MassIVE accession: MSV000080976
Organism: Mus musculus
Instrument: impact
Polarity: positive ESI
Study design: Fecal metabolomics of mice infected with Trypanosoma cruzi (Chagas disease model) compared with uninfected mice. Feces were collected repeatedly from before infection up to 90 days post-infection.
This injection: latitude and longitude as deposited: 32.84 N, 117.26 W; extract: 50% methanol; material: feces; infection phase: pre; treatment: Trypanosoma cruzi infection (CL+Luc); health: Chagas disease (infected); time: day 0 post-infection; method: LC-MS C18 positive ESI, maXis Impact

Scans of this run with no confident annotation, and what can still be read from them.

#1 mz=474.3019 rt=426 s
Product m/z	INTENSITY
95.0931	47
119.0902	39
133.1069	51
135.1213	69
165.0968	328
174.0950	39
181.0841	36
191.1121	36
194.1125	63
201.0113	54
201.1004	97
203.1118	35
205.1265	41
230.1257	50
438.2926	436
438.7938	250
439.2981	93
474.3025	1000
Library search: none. No confident formula.

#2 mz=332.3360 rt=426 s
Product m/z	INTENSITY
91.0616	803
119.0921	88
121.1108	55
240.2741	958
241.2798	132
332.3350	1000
Composition C23H42N+; not identified further. A better scan would help confirm this. Some main peaks are unassigned, so the spectrum may be mixed.

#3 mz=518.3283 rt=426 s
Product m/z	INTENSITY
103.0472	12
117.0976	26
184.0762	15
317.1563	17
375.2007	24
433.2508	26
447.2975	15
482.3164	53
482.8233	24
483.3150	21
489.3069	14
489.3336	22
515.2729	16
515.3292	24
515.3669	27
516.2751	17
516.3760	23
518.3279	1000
Tentative composition C26H49NO7P+. A better scan would help confirm this.

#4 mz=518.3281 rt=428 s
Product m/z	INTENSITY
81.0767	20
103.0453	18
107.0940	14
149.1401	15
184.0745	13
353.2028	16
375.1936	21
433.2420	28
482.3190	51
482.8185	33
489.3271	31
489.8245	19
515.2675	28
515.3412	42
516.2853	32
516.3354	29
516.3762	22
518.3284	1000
Tentative composition C26H49NO7P+. A better scan would help confirm this.

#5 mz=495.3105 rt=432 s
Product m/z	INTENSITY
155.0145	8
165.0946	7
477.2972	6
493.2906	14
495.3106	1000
Tentative composition C26H43N2O7+. A better scan would help confirm this.

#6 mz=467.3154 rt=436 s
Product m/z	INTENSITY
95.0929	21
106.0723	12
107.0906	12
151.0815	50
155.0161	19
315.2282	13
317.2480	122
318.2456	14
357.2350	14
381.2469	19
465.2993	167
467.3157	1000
Tentative composition C28H44NaO4+. A better scan would help confirm this.

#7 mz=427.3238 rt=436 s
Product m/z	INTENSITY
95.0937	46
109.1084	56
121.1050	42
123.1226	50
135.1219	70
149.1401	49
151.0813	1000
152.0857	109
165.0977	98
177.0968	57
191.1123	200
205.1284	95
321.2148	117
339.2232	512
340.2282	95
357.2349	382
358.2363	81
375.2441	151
Tentative composition C28H43O3+. Some main peaks are unassigned, so the spectrum may be mixed.

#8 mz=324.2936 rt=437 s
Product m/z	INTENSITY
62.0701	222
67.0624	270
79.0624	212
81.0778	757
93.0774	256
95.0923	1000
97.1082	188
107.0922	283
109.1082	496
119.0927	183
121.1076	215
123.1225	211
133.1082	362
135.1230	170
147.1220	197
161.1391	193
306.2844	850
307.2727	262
Tentative composition C20H38NO2+. A better scan would help confirm this. Some main peaks are unassigned, so the spectrum may be mixed.

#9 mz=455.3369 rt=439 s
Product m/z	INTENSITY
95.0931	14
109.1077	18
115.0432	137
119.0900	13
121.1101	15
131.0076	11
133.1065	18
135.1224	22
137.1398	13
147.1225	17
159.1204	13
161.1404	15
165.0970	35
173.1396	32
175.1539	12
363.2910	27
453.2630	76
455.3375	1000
Tentative composition C24H48NaO6+.

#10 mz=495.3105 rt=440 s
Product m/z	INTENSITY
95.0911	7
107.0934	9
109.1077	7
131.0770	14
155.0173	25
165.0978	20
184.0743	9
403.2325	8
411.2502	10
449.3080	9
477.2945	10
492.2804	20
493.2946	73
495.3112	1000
Composition C24H48O8P+; not identified further. A better scan would help confirm this.

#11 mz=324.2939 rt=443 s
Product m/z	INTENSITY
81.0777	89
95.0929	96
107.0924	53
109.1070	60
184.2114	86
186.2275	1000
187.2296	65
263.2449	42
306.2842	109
Composition C20H38NO2+; not identified further. Some main peaks are unassigned, so the spectrum may be mixed.

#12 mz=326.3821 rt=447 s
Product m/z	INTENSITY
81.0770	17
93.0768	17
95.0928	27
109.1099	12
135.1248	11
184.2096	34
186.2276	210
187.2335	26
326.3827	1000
Tentatively Didecyl-dimethylammonium, CCCCCCCCCC[N+](C)(C)CCCCCCCCCC or a related isomer (C22H48N, [M]+).

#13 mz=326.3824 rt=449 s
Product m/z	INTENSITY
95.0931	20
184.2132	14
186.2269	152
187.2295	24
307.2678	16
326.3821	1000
Tentative composition C22H48N+. A better scan would help confirm this.

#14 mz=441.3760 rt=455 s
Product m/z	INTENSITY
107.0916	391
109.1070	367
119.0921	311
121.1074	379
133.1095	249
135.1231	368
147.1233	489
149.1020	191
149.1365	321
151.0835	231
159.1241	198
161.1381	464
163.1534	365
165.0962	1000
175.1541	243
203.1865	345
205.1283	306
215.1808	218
Tentative composition C30H49O2+. Some main peaks are unassigned, so the spectrum may be mixed.

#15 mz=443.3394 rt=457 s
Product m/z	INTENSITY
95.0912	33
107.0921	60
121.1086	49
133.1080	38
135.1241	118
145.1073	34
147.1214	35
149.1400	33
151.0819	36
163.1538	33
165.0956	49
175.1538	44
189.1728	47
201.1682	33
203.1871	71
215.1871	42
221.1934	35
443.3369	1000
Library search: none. No confident formula. By mass alone: 149.1400 C5H17N4O+.
